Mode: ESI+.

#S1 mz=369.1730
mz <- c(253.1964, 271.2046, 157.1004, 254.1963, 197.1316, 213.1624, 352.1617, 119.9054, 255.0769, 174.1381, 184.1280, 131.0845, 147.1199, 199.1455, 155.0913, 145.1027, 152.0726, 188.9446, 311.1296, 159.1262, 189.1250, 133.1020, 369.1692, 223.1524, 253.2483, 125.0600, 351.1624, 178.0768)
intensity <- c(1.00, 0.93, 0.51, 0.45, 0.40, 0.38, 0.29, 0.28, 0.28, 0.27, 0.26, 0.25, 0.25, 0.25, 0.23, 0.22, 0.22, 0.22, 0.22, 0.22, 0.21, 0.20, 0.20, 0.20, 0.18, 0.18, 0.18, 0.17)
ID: C19H29O5S+; most likely C19H28O5S as [M+H]+. No structure assigned. Likely class: Steroids and steroid derivatives. Retention time: 4.2 min.
Candidates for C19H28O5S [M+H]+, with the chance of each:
dehydroepiandrosterone sulfate, CC12CCC3C(CC=C4CC(OS(=O)(=O)O)CCC43C)C1CCC2=O 0.18
CC1CC2C(CC=C3CC(OS(=O)(=O)O)CCC32C)C2CCC(=O)C12 0.10
CC12CCC3C(CC=C4CC(OSOOO)CCC43C)C1CCC2=O 0.03
something else 0.69
Peaks:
369.1692 C19H29O5S+ (precursor)
351.1624 C19H27O4S+
311.1296 C16H23O4S+
271.2046 C19H27O+
253.1964 C16H29S+
213.1624 C16H21+
197.1316 C15H17+
157.1004 C12H13+
147.1199 C8H19S+
133.1020 C10H13+
131.0845 C10H11+
125.0600 C7H9O2+

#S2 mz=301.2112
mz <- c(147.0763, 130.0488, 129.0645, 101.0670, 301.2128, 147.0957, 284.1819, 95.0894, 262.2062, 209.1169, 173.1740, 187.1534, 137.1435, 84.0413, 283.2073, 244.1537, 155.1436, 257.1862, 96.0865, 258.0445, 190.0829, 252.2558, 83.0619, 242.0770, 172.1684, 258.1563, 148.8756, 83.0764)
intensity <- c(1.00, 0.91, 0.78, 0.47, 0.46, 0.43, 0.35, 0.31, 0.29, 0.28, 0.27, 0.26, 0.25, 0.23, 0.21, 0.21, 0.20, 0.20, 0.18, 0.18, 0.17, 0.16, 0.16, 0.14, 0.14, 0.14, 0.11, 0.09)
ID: [M+H]+ of C15H28N2O4; a weak lead is Gln-C10:0, CCCCCCCCCC(=O)NC(CCC(N)=O)C(=O)O or something close to it. Retention time: 4.2 min.

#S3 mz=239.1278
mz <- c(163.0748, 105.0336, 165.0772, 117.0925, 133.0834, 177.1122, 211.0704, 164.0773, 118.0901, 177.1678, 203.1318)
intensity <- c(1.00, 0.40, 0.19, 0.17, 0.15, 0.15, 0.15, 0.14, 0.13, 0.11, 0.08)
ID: C13H19O4+; most likely C13H18O4 as [M+H]+. No structure assigned. A better scan would help confirm this. Retention time: 4.2 min.
Candidates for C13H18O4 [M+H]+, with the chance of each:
1-(2-hydroxypropoxy)propan-2-yl benzoate, CC(O)COCC(C)OC(=O)c1ccccc1 0.37
1-(1-hydroxypropan-2-yloxy)propan-2-yl benzoate, CC(CO)OCC(C)OC(=O)c1ccccc1 0.09
something else 0.54
Peaks:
163.0748 C10H11O2+
105.0336 C7H5O+

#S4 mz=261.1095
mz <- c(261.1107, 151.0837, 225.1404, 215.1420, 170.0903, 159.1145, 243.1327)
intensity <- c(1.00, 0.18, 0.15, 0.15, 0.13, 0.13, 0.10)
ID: Best ion formula, uncertain: C13H18NaO4+. A better scan would help confirm this. Retention time: 4.3 min.

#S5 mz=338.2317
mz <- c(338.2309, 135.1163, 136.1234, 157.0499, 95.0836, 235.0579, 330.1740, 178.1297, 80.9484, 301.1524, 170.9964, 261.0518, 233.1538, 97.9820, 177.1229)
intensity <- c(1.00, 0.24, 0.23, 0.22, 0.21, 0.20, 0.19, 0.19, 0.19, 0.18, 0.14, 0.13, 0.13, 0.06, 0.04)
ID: Best ion formula, uncertain: C17H33NNaO4+. This ion alone may not settle the call. Retention time: 4.3 min.

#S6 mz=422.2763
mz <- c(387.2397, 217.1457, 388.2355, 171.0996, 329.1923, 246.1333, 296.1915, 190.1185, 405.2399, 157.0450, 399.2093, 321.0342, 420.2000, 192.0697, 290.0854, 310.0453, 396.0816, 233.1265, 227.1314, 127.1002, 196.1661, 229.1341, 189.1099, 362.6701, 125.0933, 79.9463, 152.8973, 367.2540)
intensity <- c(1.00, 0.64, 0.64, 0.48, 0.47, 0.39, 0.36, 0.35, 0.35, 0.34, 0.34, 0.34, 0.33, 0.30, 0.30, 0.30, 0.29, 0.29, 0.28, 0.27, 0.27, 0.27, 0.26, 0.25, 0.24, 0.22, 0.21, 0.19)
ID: Composition C20H40NO8+; not identified further. A better scan would help confirm this. Some main peaks are unassigned, so the spectrum may be mixed. Retention time: 4.3 min.

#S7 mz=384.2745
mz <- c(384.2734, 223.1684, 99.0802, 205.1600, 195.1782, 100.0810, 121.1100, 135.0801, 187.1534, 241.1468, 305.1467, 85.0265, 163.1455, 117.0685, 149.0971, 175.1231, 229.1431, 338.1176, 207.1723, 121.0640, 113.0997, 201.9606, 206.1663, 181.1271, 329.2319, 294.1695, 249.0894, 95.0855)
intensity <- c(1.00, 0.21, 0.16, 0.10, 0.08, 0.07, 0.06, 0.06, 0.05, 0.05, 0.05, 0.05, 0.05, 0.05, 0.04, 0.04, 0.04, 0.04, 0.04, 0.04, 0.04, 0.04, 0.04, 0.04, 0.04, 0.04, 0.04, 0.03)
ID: Best ion formula, uncertain: C21H38NO5+. Retention time: 4.3 min.

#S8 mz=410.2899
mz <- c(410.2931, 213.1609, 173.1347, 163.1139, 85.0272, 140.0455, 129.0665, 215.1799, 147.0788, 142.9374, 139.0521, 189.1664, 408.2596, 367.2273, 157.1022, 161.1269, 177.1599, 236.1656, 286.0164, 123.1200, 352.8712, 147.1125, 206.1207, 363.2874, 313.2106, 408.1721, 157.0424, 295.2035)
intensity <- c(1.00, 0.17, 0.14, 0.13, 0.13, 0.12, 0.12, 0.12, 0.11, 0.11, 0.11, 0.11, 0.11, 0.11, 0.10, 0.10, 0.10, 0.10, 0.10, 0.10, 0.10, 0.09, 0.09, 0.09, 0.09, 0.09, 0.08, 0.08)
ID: Best ion formula, uncertain: C23H40NO5+. This spectrum alone may not be enough to confirm it. Retention time: 4.3 min.

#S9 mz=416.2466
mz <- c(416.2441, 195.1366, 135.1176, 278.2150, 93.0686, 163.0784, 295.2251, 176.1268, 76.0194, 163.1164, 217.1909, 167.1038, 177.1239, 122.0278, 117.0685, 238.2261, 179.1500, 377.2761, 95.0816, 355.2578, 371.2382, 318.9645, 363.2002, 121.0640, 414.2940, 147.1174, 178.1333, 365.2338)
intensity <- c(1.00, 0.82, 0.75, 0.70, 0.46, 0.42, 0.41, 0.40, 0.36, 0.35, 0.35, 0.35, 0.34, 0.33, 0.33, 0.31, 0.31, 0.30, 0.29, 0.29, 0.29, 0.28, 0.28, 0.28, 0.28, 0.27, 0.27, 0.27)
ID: Small ions: 147.1174 C11H15+, 135.1176 C10H15+. Retention time: 4.3 min.

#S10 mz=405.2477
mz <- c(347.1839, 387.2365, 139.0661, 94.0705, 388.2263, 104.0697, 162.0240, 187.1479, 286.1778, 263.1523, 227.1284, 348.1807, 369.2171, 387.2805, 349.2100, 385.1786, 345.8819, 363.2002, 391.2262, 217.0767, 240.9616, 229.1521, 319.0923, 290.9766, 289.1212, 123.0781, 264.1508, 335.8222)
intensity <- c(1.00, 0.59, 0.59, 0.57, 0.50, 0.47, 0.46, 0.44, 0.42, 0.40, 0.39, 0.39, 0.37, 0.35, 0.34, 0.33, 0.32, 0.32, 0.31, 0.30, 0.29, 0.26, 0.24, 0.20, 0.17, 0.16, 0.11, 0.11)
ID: Best ion formula, uncertain: C21H35F2O5+. A better scan would help confirm this. Some main peaks are unassigned, so the spectrum may be mixed. Retention time: 4.3 min.

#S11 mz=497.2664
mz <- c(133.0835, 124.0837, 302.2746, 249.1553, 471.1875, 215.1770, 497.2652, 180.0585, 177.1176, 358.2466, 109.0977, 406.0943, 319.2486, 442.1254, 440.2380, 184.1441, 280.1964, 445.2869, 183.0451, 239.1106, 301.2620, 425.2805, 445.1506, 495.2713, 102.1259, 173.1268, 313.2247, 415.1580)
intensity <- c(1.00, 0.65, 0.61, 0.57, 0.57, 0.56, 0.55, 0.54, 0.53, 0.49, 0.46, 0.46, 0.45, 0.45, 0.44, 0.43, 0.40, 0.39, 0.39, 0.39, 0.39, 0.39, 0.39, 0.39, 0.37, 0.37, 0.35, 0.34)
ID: Best ion formula, uncertain: C25H41N2O6S+. A better scan would help confirm this. Retention time: 4.3 min.

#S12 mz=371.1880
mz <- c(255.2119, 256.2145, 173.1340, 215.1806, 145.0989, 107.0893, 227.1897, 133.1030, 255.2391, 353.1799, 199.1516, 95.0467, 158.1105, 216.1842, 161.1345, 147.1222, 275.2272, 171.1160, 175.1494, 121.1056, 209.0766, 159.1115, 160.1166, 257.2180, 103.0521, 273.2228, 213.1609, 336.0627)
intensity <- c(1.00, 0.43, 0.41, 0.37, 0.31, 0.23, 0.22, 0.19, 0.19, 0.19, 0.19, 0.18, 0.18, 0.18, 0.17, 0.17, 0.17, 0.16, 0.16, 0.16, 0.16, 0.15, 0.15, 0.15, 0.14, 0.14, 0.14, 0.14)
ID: Best ion formula, uncertain: C19H31O5S+. Some main peaks are unassigned, so the spectrum may be mixed. Retention time: 4.3 min.

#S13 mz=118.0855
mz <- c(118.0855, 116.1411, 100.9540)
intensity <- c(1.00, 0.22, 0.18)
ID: Composition C5H12NO2+; not identified further. A better scan would help confirm this. Retention time: 4.4 min.

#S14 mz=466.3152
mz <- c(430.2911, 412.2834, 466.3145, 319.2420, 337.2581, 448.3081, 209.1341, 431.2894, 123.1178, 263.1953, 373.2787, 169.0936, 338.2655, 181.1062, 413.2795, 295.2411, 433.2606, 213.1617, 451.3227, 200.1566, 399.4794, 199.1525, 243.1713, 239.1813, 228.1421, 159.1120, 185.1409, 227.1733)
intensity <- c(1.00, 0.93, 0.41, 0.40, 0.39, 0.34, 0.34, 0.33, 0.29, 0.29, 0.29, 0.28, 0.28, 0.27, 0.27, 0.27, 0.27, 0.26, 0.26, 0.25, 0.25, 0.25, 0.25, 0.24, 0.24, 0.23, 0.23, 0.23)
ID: [M+H]+ of C26H43NO6; a weak lead is glycocholic acid, CC(CCC(=O)NCC(=O)O)C1CCC2C3C(O)CC4CC(O)CCC4(C)C3CC(O)C12C or something close to it. Likely class: Steroids and steroid derivatives. Retention time: 4.4 min.
Peaks:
466.3145 C26H44NO6+ (precursor)
448.3081 C26H42NO5+
430.2911 C26H40NO4+
412.2834 C26H38NO3+
338.2655 C20H36NO3+
337.2581 C17H37O6+
319.2420 C24H31+
239.1813 C18H23+
213.1617 C16H21+
209.1341 C16H17+
181.1062 C7H17O5+
123.1178 C9H15+

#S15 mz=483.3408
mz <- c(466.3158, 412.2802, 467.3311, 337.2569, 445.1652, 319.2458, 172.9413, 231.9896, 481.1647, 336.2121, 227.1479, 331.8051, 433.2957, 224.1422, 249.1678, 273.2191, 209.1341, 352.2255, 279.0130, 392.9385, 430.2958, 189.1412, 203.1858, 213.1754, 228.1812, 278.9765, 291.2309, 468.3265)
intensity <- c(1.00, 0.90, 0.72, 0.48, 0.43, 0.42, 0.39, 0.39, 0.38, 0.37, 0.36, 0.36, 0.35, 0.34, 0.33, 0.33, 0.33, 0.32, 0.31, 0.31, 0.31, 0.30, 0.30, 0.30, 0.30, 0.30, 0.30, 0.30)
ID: [M+NH4]+ of C26H43NO6; a weak lead is glycocholic acid, CC(CCC(=O)NCC(=O)O)C1CCC2C3C(O)CC4CC(O)CCC4(C)C3CC(O)C12C or something close to it. A better scan would help confirm this. Retention time: 4.4 min.
Peaks:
466.3158 C26H44NO6+
430.2958 C26H40NO4+
352.2255 C23H30NO2+
337.2569 C17H37O6+
319.2458 C17H35O5+
291.2309 C19H31O2+
249.1678 C12H25O5+
224.1422 C16H18N+
209.1341 C16H17+

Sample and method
Organism or sample type: Homo sapiens
Instrument: maXis
Clinical group: healthy
Time: week 0.5
Method: C18 positive ESI, maXis Q-TOF
Material: skin swab, Armpit
Treatment: personal products before study
Title: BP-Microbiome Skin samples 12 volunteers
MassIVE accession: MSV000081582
